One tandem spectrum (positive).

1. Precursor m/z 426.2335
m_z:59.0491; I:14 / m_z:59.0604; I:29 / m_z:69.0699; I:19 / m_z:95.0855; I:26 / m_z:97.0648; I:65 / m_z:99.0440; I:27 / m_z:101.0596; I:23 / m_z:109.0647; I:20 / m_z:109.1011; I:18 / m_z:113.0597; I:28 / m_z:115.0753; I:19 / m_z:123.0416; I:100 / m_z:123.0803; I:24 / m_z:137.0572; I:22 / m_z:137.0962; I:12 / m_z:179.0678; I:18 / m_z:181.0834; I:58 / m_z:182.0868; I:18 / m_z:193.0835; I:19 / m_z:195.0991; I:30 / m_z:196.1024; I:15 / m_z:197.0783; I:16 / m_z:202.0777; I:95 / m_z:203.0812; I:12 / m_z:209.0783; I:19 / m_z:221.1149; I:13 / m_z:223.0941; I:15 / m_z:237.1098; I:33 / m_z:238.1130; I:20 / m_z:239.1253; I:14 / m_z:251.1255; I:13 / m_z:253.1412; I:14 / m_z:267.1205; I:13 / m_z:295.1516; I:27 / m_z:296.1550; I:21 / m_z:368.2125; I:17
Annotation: Tentative composition C18H36NO10+. This scan alone may not settle the call. RT 850 s.

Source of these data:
Instrument: Orbitrap Exploris 120
Preparation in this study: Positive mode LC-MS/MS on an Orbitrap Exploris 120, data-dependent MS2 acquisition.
Run details: method: positive mode, MS2, Orbitrap Exploris 120; material: algal extract mixed with marine dissolved organic matter
Data set: DOM Interlab LCMS Study - Lab 19
Keywords: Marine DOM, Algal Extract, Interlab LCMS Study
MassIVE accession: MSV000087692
